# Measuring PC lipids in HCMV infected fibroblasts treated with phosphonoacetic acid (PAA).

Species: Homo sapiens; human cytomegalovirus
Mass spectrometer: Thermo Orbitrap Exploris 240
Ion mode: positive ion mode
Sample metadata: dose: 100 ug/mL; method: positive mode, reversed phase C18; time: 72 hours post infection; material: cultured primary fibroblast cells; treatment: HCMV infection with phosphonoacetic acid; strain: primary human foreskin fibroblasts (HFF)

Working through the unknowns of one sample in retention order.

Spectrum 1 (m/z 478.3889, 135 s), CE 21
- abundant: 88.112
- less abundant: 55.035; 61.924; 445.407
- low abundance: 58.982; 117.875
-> Best ion formula, uncertain: C29H52NO4+. Likely class: Steroids and steroid derivatives. Estimated probability 0.51.
Peak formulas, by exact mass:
  88.112 = C5H14N+

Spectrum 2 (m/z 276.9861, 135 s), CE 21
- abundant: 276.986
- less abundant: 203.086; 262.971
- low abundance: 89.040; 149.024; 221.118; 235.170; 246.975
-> Reads as metal adduct ion. Estimated probability 0.59.

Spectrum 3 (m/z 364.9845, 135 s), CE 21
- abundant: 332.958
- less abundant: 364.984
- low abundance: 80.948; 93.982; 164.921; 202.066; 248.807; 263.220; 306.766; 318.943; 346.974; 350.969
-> Reads as inorganic or metal-containing ion. Estimated probability 0.80.

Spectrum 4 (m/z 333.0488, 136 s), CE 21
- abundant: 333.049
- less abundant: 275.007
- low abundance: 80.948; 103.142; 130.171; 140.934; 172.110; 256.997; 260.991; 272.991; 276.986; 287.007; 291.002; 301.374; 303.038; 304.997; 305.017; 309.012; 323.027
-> Reads as metal adduct ion. Estimated probability 0.61.

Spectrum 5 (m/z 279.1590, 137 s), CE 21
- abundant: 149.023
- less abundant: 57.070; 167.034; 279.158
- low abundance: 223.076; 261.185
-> [M+H]+ of C16H22O4; best candidate, uncertain: MEHP, CCCCC(CC)COC(=O)c1ccccc1C(=O)O. Likely class: Benzene and substituted derivatives. Estimated probability 0.66.
Peak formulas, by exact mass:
  57.070 = C4H9+
  149.023 = C8H5O3+ loss of C8H18O
  167.034 = C8H7O4+ loss of C8H16
  279.158 = C16H23O4+ (precursor)
Structure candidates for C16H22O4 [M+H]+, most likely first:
  MEHP, CCCCC(CC)COC(=O)c1ccccc1C(=O)O: 66%
  Octyl hydrogen phthalate, CCCCCCCCOC(=O)c1ccccc1C(=O)O: 4%
  none of these: 30%

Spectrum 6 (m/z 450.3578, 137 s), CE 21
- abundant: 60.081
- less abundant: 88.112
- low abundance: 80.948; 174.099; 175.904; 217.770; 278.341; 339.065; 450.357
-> Best ion formula, uncertain: C27H48NO4+. Estimated probability 0.74.
Peak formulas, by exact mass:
  60.081 = C3H10N+
  88.112 = C5H14N+
  450.357 = C27H48NO4+ (precursor)

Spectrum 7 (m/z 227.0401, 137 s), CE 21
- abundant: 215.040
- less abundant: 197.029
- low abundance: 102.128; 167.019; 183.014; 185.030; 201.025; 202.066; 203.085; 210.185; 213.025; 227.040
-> Neutral losses: CH2O to 197.029. Tentative formulas, best first: C7H15O4S2+ 0.45.

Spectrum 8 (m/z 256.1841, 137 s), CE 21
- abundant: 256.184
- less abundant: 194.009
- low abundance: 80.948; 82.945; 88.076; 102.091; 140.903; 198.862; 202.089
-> No confident match or formula. The spectrum may be mixed.

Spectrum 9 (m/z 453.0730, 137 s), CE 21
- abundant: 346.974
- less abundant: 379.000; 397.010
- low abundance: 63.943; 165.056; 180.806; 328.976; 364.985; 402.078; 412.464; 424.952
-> Reads as inorganic or metal-containing ion. Estimated probability 0.80.

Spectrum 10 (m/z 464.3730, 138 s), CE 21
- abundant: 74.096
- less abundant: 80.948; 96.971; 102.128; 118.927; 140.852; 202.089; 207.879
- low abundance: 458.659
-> Best ion formula, uncertain: C28H50NO4+. A better scan would help confirm this. Some main peaks are unassigned, so the spectrum may be mixed.

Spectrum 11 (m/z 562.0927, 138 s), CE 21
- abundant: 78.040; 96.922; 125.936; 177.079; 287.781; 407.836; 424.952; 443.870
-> Reads as inorganic or metal-containing ion. Estimated probability 0.65.

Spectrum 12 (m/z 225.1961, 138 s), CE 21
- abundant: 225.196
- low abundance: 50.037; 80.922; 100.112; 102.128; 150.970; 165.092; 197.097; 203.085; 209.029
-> The ion is C13H25N2O+. A better scan would help confirm this. The spectrum may be mixed.

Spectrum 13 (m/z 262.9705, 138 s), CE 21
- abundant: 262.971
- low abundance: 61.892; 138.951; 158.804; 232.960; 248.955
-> Reads as inorganic or metal-containing ion. Estimated probability 0.65.

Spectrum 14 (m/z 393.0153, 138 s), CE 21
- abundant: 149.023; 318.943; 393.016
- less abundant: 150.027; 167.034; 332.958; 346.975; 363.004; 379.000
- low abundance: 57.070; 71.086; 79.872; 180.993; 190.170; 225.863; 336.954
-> Neutral losses: CH2O to 363.004.

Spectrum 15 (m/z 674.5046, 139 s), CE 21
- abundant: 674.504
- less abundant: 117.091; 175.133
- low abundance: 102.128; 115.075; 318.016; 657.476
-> [M+NH4]+ of C33H68O12; best candidate, uncertain: PPG (11), CC(O)COC(C)COC(C)COC(C)COC(C)COC(C)COC(C)COC(C)COC(C)COC(C)COC(C)CO. Likely class: Organooxygen compounds. Estimated probability 0.67.
Peak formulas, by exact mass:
  115.075 = C6H11O2+
  117.091 = C6H13O2+
  175.133 = C9H19O3+
  674.504 = C33H72NO12+ (precursor)
Structure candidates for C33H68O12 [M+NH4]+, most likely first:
  PPG (11), CC(O)COC(C)COC(C)COC(C)COC(C)COC(C)COC(C)COC(C)COC(C)COC(C)COC(C)CO: 67%
  none of these: 33%

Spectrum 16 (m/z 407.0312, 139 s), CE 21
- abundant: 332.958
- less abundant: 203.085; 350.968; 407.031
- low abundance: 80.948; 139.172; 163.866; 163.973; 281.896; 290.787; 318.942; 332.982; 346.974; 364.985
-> Reads as inorganic or metal-containing ion. Estimated probability 0.80.

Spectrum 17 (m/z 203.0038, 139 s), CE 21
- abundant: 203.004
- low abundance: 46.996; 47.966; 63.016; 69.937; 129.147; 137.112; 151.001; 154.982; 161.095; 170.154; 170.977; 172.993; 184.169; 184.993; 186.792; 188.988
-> Neutral losses: H2O to 184.993, CH2O to 172.993, CH4O to 170.977. Tentative formulas, best first: C6H8N2O2PS+ 0.10.

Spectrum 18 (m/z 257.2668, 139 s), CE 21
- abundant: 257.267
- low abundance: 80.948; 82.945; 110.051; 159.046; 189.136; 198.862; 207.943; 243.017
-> Reads as inorganic or metal-containing ion. Estimated probability 0.80.

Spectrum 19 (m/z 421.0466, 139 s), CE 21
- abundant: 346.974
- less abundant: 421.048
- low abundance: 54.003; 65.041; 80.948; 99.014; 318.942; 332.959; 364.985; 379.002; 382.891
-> Reads as inorganic or metal-containing ion. Estimated probability 0.80.
